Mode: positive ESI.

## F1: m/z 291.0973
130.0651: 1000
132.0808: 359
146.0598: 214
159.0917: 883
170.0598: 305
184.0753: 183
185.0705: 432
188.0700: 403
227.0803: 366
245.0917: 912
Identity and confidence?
Tentatively Malonyltryptophan, O=C(O)CC(=O)NC(Cc1c[nH]c2ccccc12)C(=O)O (C14H14N2O5, [M+H]+). Likely class: Carboxylic acids and derivatives. RT 4.2 min.
Peak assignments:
- 245.0917 = C13H13N2O3+ (loss of CH2O2)
- 227.0803 = C13H11N2O2+ (loss of CH2O2 + H2O)
- 188.0700 = C11H10NO2+ (loss of C3H5NO3)
- 185.0705 = C11H9N2O+ (loss of C3H6O4)
- 184.0753 = C12H10NO+ (loss of C2H5NO4)
- 170.0598 = C11H8NO+ (loss of C3H7NO4)
- 159.0917 = C10H11N2+ (loss of C4H4O5)
- 146.0598 = C9H8NO+ (loss of C5H7NO4)
- 132.0808 = C9H10N+ (loss of C5H5NO5)
- 130.0651 = C9H8N+ (loss of C5H7NO5)
Chance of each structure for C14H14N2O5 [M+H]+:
- Malonyltryptophan, O=C(O)CC(=O)NC(Cc1c[nH]c2ccccc12)C(=O)O: 0.67
- not listed: 0.33

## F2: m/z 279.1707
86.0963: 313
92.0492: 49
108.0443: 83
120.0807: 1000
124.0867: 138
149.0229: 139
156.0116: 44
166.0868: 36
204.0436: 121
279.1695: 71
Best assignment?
Tentatively H-Ile-Phe, CCC(C)C(N)C(=O)NC(Cc1ccccc1)C(=O)O or a related isomer (C15H22N2O3, [M+H]+). Likely class: Carboxylic acids and derivatives. RT 4.2 min.
Peak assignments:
- 279.1695 = precursor
- 149.0229 = C8H5O3+ (loss of C7H18N2)
- 120.0807 = C8H10N+ (loss of C7H13NO3)
- 108.0443 = C6H6NO+ (loss of C9H17NO2)
- 92.0492 = C6H6N+ (loss of C9H17NO3)
- 86.0963 = C5H12N+ (loss of C10H11NO3)
Chance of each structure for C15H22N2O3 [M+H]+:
- H-Leu-Phe-OH, CC(C)CC(N)C(=O)NC(Cc1ccccc1)C(=O)O: 0.12
- H-Phe-Leu-OH, CC(C)CC(NC(=O)C(N)Cc1ccccc1)C(=O)O: 0.06
- H-Ile-Phe, CCC(C)C(N)C(=O)NC(Cc1ccccc1)C(=O)O: 0.05
- Phenylalanylisoleucine, CCC(C)C(NC(=O)C(N)Cc1ccccc1)C(=O)O: 0.03
- not listed: 0.74

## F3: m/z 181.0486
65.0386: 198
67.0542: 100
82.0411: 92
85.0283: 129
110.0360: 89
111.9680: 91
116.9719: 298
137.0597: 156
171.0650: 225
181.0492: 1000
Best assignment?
Tentatively Syringic acid, COc1cc(C(=O)O)cc(OC)c1O (C9H10O5, [M+H-H2O]+). Likely class: Benzene and substituted derivatives. RT 4.2 min.
Peak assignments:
- 181.0492 = precursor
- 137.0597 = C8H9O2+ (loss of CO2)
- 110.0360 = C6H6O2+•
- 85.0283 = C4H5O2+ (loss of C5H4O2)
- 67.0542 = C5H7+ (loss of C4H2O4)
- 65.0386 = C5H5+ (loss of C4H4O4)
Chance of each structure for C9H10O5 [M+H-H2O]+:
- Syringic acid, COc1cc(C(=O)O)cc(OC)c1O: 0.70
- 3-Hydroxy-4,5-dimethoxybenzoic acid, COc1cc(C(=O)O)cc(O)c1OC: 0.05
- not listed: 0.25

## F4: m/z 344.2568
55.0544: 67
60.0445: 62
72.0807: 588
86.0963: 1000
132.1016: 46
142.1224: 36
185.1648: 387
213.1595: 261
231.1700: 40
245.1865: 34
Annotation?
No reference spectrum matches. Formula: undetermined. Low-mass fragments fit 86.0963 C5H12N+, 72.0807 C4H10N+, 60.0445 C2H6NO+, 55.0544 C4H7+. RT 4.2 min.

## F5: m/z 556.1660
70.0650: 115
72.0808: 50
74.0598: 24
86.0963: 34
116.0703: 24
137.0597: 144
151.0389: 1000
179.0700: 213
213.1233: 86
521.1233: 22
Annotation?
Ion formula probably C24H30NO14+. RT 4.2 min.
Peak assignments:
- 179.0700 = C10H11O3+
- 151.0389 = C8H7O3+
- 137.0597 = C8H9O2+
Chance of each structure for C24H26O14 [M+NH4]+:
- COc1cc(CCC(=O)OC(C(=O)O)C(O)C(O)C(OC(=O)c2ccc(O)c(OC)c2)C(=O)O)ccc1O (in silico): 0.10
- not listed: 0.90

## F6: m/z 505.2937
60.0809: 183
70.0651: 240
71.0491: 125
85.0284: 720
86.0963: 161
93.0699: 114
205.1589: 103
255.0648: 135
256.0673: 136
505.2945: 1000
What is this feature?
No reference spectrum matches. Formula: undetermined. Low-mass fragments fit 93.0699 C7H9+, 86.0963 C5H12N+, 85.0284 C4H5O2+, 71.0491 C4H7O+, 70.0651 C4H8N+, 60.0809 C3H10N+. RT 4.3 min.

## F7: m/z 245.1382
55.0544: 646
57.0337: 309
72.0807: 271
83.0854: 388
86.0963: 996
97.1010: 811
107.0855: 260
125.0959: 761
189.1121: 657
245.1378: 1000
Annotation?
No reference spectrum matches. Formula: undetermined. Mass differences fit C6H10O5 to 83.0854. Low-mass fragments fit 125.0959 C8H13O+, 107.0855 C8H11+, 97.1010 C7H13+, 86.0963 C5H12N+, 83.0854 C6H11+, 72.0807 C4H10N+, 57.0337 C3H5O+, 55.0544 C4H7+. RT 4.3 min.

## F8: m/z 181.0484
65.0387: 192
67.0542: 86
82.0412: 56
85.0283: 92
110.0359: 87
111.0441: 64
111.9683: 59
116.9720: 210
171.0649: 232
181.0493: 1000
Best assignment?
Likely Syringic acid, COc1cc(C(=O)O)cc(OC)c1O (C9H10O5, [M+H-H2O]+). Likely class: Benzene and substituted derivatives. RT 4.3 min.
Peak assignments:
- 181.0493 = precursor
- 111.0441 = C6H7O2+ (loss of C3H2O2)
- 110.0359 = C6H6O2+•
- 85.0283 = C4H5O2+ (loss of C5H4O2)
- 67.0542 = C5H7+ (loss of C4H2O4)
- 65.0387 = C5H5+ (loss of C4H4O4)
Chance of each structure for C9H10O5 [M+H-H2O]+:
- Syringic acid, COc1cc(C(=O)O)cc(OC)c1O: 0.71
- 3-Hydroxy-4,5-dimethoxybenzoic acid, COc1cc(C(=O)O)cc(O)c1OC: 0.05
- not listed: 0.24

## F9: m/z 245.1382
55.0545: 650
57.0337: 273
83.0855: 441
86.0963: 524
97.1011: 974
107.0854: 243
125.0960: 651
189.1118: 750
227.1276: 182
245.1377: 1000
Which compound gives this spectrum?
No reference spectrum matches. Formula: undetermined. Mass differences fit H2O to 227.1276, C6H10O5 to 83.0855. Low-mass fragments fit 125.0960 C8H13O+, 107.0854 C8H11+, 97.1011 C7H13+, 86.0963 C5H12N+, 83.0855 C6H11+, 57.0337 C3H5O+, 55.0545 C4H7+. RT 4.4 min.

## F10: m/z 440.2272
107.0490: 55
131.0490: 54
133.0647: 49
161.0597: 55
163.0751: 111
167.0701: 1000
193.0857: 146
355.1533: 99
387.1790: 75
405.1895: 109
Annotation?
Tentatively 5,5'-Dimethoxysecoisolariciresinol, COc1cc(CC(CO)C(CO)Cc2cc(OC)c(O)c(OC)c2)cc(OC)c1O (C22H30O8, [M+NH4]+). Likely class: Dibenzylbutane lignans. RT 4.5 min.
Peak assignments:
- 405.1895 = C22H29O7+ (loss of H2O + NH3)
- 387.1790 = C22H27O6+ (loss of 2 H2O + NH3)
- 355.1533 = C21H23O5+ (loss of CH11NO3)
- 193.0857 = C11H13O3+
- 167.0701 = C9H11O3+
- 163.0751 = C10H11O2+
- 161.0597 = C10H9O2+
- 133.0647 = C9H9O+
- 131.0490 = C9H7O+
- 107.0490 = C7H7O+
Chance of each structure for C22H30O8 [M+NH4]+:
- 5,5'-Dimethoxysecoisolariciresinol, COc1cc(CC(CO)C(CO)Cc2cc(OC)c(O)c(OC)c2)cc(OC)c1O: 0.54
- not listed: 0.46

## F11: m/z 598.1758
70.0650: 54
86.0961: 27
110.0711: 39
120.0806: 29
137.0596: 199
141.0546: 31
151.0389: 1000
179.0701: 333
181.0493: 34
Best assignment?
Ion formula probably C26H32NO15+. RT 4.5 min.
Peak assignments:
- 179.0701 = C10H11O3+
- 151.0389 = C8H7O3+
- 137.0596 = C8H9O2+

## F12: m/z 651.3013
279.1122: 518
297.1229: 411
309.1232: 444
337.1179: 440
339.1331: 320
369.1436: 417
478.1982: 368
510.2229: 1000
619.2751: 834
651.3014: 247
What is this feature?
Ion formula probably C34H43N4O9+. RT 4.5 min.
Peak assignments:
- 651.3014 = precursor
- 619.2751 = C33H39N4O8+ (loss of CH4O)
- 510.2229 = C27H32N3O7+ (loss of C7H11NO2)
- 369.1436 = C20H21N2O5+
- 339.1331 = C19H19N2O4+
- 337.1179 = C19H17N2O4+
- 309.1232 = C18H17N2O3+
- 297.1229 = C17H17N2O3+
- 279.1122 = C17H15N2O2+

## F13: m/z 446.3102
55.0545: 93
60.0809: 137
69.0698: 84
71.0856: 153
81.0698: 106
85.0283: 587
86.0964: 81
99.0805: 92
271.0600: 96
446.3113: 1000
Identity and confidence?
A weak lead: CAR 16:1;O3, C23H43NO7, [M+H]+. RT 4.5 min.
Peak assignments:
- 446.3113 = precursor
- 99.0805 = C6H11O+
- 86.0964 = C5H12N+
- 85.0283 = C4H5O2+
- 81.0698 = C6H9+
- 71.0856 = C5H11+
- 69.0698 = C5H9+
- 60.0809 = C3H10N+
- 55.0545 = C4H7+

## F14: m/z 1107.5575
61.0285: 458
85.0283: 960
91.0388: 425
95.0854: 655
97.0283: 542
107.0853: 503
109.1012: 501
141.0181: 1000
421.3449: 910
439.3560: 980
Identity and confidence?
Tentatively CC1(C)CC2C3=CCC4C5(C)CCC(OC6OC(C(=O)O)C(O)C(O)C6OC6OC(CO)C(O)C(O)C6OC6OC(CO)C(O)C(O)C6O)C(C)(CO)C5CCC4(C)C3(C)CCC2(C)C(OC2OCC(O)C(O)C2O)C1O or a related isomer (C53H86O24, [M+H]+). Likely class: Prenol lipids. RT 4.5 min.
Peak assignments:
- 439.3560 = C30H47O2+
- 421.3449 = C30H45O+
- 141.0181 = C6H5O4+
- 109.1012 = C8H13+
- 107.0853 = C8H11+
- 97.0283 = C5H5O2+
- 95.0854 = C7H11+
- 91.0388 = C3H7O3+
- 85.0283 = C4H5O2+
- 61.0285 = C2H5O2+
Chance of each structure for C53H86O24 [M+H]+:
- Soyasaponin A2, CC1(C)CC2C3=CCC4C5(C)CCC(OC6OC(C(=O)O)C(O)C(O)C6OC6OC(CO)C(O)C(O)C6O)C(C)(CO)C5CCC4(C)C3(C)CCC2(C)C(OC2OCC(O)C(OC3OC(CO)C(O)C(O)C3O)C2O)C1O: 0.30
- CC1(C)CC2C3=CCC4C5(C)CCC(OC6OC(C(=O)O)C(O)C(O)C6OC6OC(CO)C(O)C(O)C6O)C(C)(CO)C5CCC4(C)C3(C)CCC2(C)C(OC2OCC(O)C(O)C2OC2OC(CO)C(O)C(O)C2O)C1O: 0.12
- CC1(C)CC2C3=CCC4C5(C)CCC(OC6OC(C(=O)O)C(O)C(O)C6OC6OC(CO)C(O)C(O)C6OC6OC(CO)C(O)C(O)C6O)C(C)(CO)C5CCC4(C)C3(C)CCC2(C)C(OC2OCC(O)C(O)C2O)C1O: 0.06
- CC1(C)CC(O)C2(CO)C(O)CC3(C)C(=CCC4C5(C)CCC(OC6OC(C(=O)O)C(O)C(OC7OCC(O)C(O)C7OC7OC(CO)C(O)C(O)C7O)C6OC6OC(CO)C(O)C(O)C6O)C(C)(C)C5CCC43C)C2C1: 0.06
- not listed: 0.46

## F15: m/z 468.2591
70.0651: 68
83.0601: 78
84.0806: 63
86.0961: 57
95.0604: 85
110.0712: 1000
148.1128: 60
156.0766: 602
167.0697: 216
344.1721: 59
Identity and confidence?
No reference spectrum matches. Formula: undetermined. Low-mass fragments fit 156.0766 C6H10N3O2+, 110.0712 C5H8N3+, 95.0604 C5H7N2+, 86.0961 C5H12N+, 84.0806 C5H10N+, 83.0601 C4H7N2+, 70.0651 C4H8N+. RT 4.5 min.

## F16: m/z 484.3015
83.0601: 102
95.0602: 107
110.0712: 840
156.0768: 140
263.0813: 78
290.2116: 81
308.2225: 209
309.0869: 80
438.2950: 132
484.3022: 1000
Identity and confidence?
Likely formula C24H41N3O7 ([M+H]+, ion C24H42N3O7+). Likely class: Carboxylic acids and derivatives. A better scan would help confirm this. RT 4.5 min.
Peak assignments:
- 484.3022 = precursor
- 438.2950 = C23H40N3O5+ (loss of CH2O2)
- 308.2225 = C18H30NO3+ (loss of C6H12N2O4)
- 290.2116 = C18H28NO2+ (loss of C6H14N2O5)
- 263.0813 = C16H11N2O2+
- 156.0768 = C6H10N3O2+
- 110.0712 = C5H8N3+
- 95.0602 = C5H7N2+
- 83.0601 = C4H7N2+

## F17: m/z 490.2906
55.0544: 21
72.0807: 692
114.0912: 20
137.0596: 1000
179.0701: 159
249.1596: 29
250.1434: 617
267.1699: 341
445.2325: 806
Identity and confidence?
Ion formula probably C26H40N3O6+. RT 4.6 min.
Peak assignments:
- 445.2325 = C24H33N2O6+ (loss of C2H7N)
- 267.1699 = C14H23N2O3+
- 250.1434 = C14H20NO3+
- 179.0701 = C10H11O3+
- 137.0596 = C8H9O2+
- 72.0807 = C4H10N+

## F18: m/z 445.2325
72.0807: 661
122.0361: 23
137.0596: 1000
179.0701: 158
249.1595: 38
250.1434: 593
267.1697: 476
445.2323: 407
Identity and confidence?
Tentatively JBIR-94, COc1cc(CCC(=O)NCCCCNC(=O)CCc2ccc(O)c(OC)c2)ccc1O (C24H32N2O6, [M+H]+). Likely class: Phenols. RT 4.6 min.
Peak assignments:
- 445.2323 = precursor
- 267.1697 = C14H23N2O3+ (loss of C10H10O3)
- 250.1434 = C14H20NO3+ (loss of C10H13NO3)
- 179.0701 = C10H11O3+
- 137.0596 = C8H9O2+
- 72.0807 = C4H10N+
Chance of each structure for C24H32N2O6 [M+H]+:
- JBIR-94, COc1cc(CCC(=O)NCCCCNC(=O)CCc2ccc(O)c(OC)c2)ccc1O: 0.69
- not listed: 0.31

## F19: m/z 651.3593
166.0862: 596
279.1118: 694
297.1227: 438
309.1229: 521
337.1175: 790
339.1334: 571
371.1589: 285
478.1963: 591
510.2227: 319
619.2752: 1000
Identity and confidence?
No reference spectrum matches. Formula: undetermined. Low-mass fragments fit 166.0862 C9H12NO2+. RT 4.6 min.

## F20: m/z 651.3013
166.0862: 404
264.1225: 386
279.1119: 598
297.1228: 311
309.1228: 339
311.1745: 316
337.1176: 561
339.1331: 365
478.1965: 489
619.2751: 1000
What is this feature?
Likely formula C34H42N4O9 ([M+H]+, ion C34H43N4O9+). A better scan would help confirm this. RT 4.6 min.
Peak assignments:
- 619.2751 = C33H39N4O8+ (loss of CH4O)
- 478.1965 = C26H28N3O6+ (loss of C8H15NO3)
- 339.1331 = C19H19N2O4+
- 337.1176 = C19H17N2O4+
- 311.1745 = C19H23N2O2+
- 309.1228 = C18H17N2O3+
- 297.1228 = C17H17N2O3+
- 279.1119 = C17H15N2O2+
- 264.1225 = C14H18NO4+
- 166.0862 = C9H12NO2+

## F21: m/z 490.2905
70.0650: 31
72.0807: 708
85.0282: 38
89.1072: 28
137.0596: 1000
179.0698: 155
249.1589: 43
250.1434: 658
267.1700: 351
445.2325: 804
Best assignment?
Ion formula probably C26H40N3O6+. RT 4.6 min.
Peak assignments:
- 445.2325 = C24H33N2O6+ (loss of C2H7N)
- 267.1700 = C14H23N2O3+
- 250.1434 = C14H20NO3+
- 249.1589 = C14H21N2O2+
- 179.0698 = C10H11O3+
- 137.0596 = C8H9O2+
- 72.0807 = C4H10N+

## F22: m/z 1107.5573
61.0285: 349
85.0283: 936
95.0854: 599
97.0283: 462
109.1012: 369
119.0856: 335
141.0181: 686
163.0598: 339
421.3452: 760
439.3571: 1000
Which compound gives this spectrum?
Tentatively CC1(C)CC2C3=CCC4C5(C)CCC(OC6OC(C(=O)O)C(O)C(O)C6OC6OC(CO)C(O)C(O)C6OC6OC(CO)C(O)C(O)C6O)C(C)(CO)C5CCC4(C)C3(C)CCC2(C)C(OC2OCC(O)C(O)C2O)C1O or a related isomer (C53H86O24, [M+H]+). Likely class: Prenol lipids. RT 4.6 min.
Peak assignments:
- 439.3571 = C30H47O2+
- 421.3452 = C30H45O+
- 163.0598 = C6H11O5+
- 141.0181 = C6H5O4+
- 119.0856 = C9H11+
- 109.1012 = C8H13+
- 97.0283 = C5H5O2+
- 95.0854 = C7H11+
- 85.0283 = C4H5O2+
- 61.0285 = C2H5O2+
Chance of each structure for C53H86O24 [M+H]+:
- Soyasaponin A2, CC1(C)CC2C3=CCC4C5(C)CCC(OC6OC(C(=O)O)C(O)C(O)C6OC6OC(CO)C(O)C(O)C6O)C(C)(CO)C5CCC4(C)C3(C)CCC2(C)C(OC2OCC(O)C(OC3OC(CO)C(O)C(O)C3O)C2O)C1O: 0.30
- CC1(C)CC2C3=CCC4C5(C)CCC(OC6OC(C(=O)O)C(O)C(O)C6OC6OC(CO)C(O)C(O)C6O)C(C)(CO)C5CCC4(C)C3(C)CCC2(C)C(OC2OCC(O)C(O)C2OC2OC(CO)C(O)C(O)C2O)C1O: 0.12
- CC1(C)CC2C3=CCC4C5(C)CCC(OC6OC(C(=O)O)C(O)C(O)C6OC6OC(CO)C(O)C(O)C6OC6OC(CO)C(O)C(O)C6O)C(C)(CO)C5CCC4(C)C3(C)CCC2(C)C(OC2OCC(O)C(O)C2O)C1O: 0.06
- CC1(C)CC(O)C2(CO)C(O)CC3(C)C(=CCC4C5(C)CCC(OC6OC(C(=O)O)C(O)C(OC7OCC(O)C(O)C7OC7OC(CO)C(O)C(O)C7O)C6OC6OC(CO)C(O)C(O)C6O)C(C)(C)C5CCC43C)C2C1: 0.06
- not listed: 0.46

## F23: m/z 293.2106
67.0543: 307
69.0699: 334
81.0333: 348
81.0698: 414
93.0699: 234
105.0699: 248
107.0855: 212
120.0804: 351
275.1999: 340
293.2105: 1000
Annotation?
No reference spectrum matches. Formula: undetermined. Mass differences fit H2O to 275.1999. Low-mass fragments fit 107.0855 C8H11+, 105.0699 C8H9+, 93.0699 C7H9+, 81.0698 C6H9+, 81.0333 C5H5O+, 69.0699 C5H9+, 67.0543 C5H7+. RT 4.6 min.

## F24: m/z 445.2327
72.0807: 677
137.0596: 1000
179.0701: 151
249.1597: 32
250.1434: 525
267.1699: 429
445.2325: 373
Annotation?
Tentatively JBIR-94, COc1cc(CCC(=O)NCCCCNC(=O)CCc2ccc(O)c(OC)c2)ccc1O (C24H32N2O6, [M+H]+). Likely class: Phenols. RT 4.6 min.
Peak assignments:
- 445.2325 = precursor
- 267.1699 = C14H23N2O3+ (loss of C10H10O3)
- 250.1434 = C14H20NO3+ (loss of C10H13NO3)
- 179.0701 = C10H11O3+
- 137.0596 = C8H9O2+
- 72.0807 = C4H10N+
Chance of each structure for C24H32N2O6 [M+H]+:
- JBIR-94, COc1cc(CCC(=O)NCCCCNC(=O)CCc2ccc(O)c(OC)c2)ccc1O: 0.69
- not listed: 0.31

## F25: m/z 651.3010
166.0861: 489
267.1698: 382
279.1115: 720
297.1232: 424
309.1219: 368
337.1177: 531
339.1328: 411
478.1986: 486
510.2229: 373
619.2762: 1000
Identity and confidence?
Likely formula C34H42N4O9 ([M+H]+, ion C34H43N4O9+). A better scan would help confirm this. RT 4.7 min.
Peak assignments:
- 619.2762 = C33H39N4O8+ (loss of CH4O)
- 510.2229 = C27H32N3O7+ (loss of C7H11NO2)
- 478.1986 = C28H30O7+•
- 339.1328 = C19H19N2O4+
- 337.1177 = C19H17N2O4+
- 297.1232 = C17H17N2O3+
- 267.1698 = C14H23N2O3+
- 166.0861 = C9H12NO2+

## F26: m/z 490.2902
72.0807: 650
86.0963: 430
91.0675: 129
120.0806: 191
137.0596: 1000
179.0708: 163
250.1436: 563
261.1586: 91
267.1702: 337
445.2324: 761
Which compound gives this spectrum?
Ion formula probably C24H41N3NaO6+. This ion alone may not settle the call. RT 4.7 min.
Peak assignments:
- 267.1702 = C14H23N2O3+
- 261.1586 = C15H21N2O2+
- 250.1436 = C14H20NO3+
- 179.0708 = C10H11O3+
- 137.0596 = C8H9O2+
- 120.0806 = C8H10N+
- 86.0963 = C5H12N+
- 72.0807 = C4H10N+

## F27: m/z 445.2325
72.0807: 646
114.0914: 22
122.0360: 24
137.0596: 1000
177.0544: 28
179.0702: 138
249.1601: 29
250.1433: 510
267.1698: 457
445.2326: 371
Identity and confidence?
Tentatively JBIR-94, COc1cc(CCC(=O)NCCCCNC(=O)CCc2ccc(O)c(OC)c2)ccc1O (C24H32N2O6, [M+H]+). Likely class: Phenols. RT 4.7 min.
Peak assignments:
- 445.2326 = precursor
- 267.1698 = C14H23N2O3+ (loss of C10H10O3)
- 250.1433 = C14H20NO3+ (loss of C10H13NO3)
- 179.0702 = C10H11O3+
- 137.0596 = C8H9O2+
- 72.0807 = C4H10N+
Chance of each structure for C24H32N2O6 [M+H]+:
- JBIR-94, COc1cc(CCC(=O)NCCCCNC(=O)CCc2ccc(O)c(OC)c2)ccc1O: 0.69
- not listed: 0.31

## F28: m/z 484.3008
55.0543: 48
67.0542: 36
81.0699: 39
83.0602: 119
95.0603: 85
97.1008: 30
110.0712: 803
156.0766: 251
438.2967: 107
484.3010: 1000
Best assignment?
Likely formula C24H41N3O7 ([M+H]+, ion C24H42N3O7+). Likely class: Carboxylic acids and derivatives. A better scan would help confirm this. RT 4.7 min.
Peak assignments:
- 484.3010 = precursor
- 438.2967 = C23H40N3O5+ (loss of CH2O2)
- 156.0766 = C6H10N3O2+
- 110.0712 = C5H8N3+
- 95.0603 = C5H7N2+
- 83.0602 = C4H7N2+
- 81.0699 = C6H9+
- 67.0542 = C5H7+
- 55.0543 = C4H7+

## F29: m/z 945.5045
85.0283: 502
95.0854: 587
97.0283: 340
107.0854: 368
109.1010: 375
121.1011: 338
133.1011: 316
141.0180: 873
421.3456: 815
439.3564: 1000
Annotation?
Likely formula C47H76O19 ([M+H]+, ion C47H77O19+). RT 4.7 min.
Peak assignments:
- 439.3564 = C30H47O2+
- 421.3456 = C30H45O+
- 141.0180 = C6H5O4+
- 133.1011 = C10H13+
- 121.1011 = C9H13+
- 109.1010 = C8H13+
- 107.0854 = C8H11+
- 97.0283 = C5H5O2+
- 95.0854 = C7H11+
- 85.0283 = C4H5O2+
Chance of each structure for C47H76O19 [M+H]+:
- Kudzusaponin SA2, CC1(C)CC2C3=CCC4C5(C)CCC(OC6OC(C(=O)O)C(O)C(O)C6OC6OC(CO)C(O)C(O)C6O)C(C)(CO)C5CCC4(C)C3(C)CCC2(C)C(OC2OCC(O)C(O)C2O)C1O: 0.15
- not listed: 0.85

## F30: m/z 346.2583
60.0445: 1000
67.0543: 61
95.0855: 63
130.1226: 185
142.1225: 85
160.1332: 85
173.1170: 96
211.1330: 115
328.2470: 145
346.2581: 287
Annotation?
Ion formula probably C18H36NO5+. A better scan would help confirm this. RT 4.7 min.
Peak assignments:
- 346.2581 = precursor
- 328.2470 = C18H34NO4+ (loss of H2O)
- 173.1170 = C9H17O3+ (loss of C9H19NO2)
- 160.1332 = C8H18NO2+ (loss of C10H18O3)
- 142.1225 = C8H16NO+
- 130.1226 = C7H16NO+
- 95.0855 = C7H11+
- 67.0543 = C5H7+
- 60.0445 = C2H6NO+

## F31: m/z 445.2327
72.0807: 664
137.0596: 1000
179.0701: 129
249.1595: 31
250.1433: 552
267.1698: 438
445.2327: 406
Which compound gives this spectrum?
Tentatively JBIR-94, COc1cc(CCC(=O)NCCCCNC(=O)CCc2ccc(O)c(OC)c2)ccc1O (C24H32N2O6, [M+H]+). Likely class: Phenols. RT 4.7 min.
Peak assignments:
- 445.2327 = precursor
- 267.1698 = C14H23N2O3+ (loss of C10H10O3)
- 250.1433 = C14H20NO3+ (loss of C10H13NO3)
- 179.0701 = C10H11O3+
- 137.0596 = C8H9O2+
- 72.0807 = C4H10N+
Chance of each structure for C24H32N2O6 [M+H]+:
- JBIR-94, COc1cc(CCC(=O)NCCCCNC(=O)CCc2ccc(O)c(OC)c2)ccc1O: 0.69
- not listed: 0.31

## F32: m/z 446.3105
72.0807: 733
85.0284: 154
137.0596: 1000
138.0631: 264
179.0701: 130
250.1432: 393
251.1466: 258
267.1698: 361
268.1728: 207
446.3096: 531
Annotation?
Likely formula C23H43NO7 ([M+H]+, ion C23H44NO7+). RT 4.7 min.
Peak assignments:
- 446.3096 = precursor
- 179.0701 = C10H11O3+
- 137.0596 = C8H9O2+
- 85.0284 = C4H5O2+
- 72.0807 = C4H10N+

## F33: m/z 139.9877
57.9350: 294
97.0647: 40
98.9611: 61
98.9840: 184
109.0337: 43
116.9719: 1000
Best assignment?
Likely inorganic or metal-containing ion. RT 4.8 min.

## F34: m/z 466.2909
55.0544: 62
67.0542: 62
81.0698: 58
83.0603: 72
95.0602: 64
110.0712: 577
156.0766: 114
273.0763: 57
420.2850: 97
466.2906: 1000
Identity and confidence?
Ion formula probably C24H40N3O6+. RT 4.8 min.
Peak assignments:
- 466.2906 = precursor
- 420.2850 = C23H38N3O4+ (loss of CH2O2)
- 156.0766 = C6H10N3O2+
- 110.0712 = C5H8N3+
- 95.0602 = C5H7N2+
- 83.0603 = C4H7N2+
- 81.0698 = C6H9+
- 67.0542 = C5H7+
- 55.0544 = C4H7+

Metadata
Source: Mus musculus
Instrument: Q Exactive
Study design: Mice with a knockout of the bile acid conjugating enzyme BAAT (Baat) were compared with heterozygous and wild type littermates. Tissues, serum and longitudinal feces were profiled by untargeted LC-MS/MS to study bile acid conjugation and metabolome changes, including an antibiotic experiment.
Genotype: Baat knockout
Material: feces
Extract: 70% methanol
Title: BAAT knockout mouse metabolome
Keywords: Mouse, bile acid, BAAT
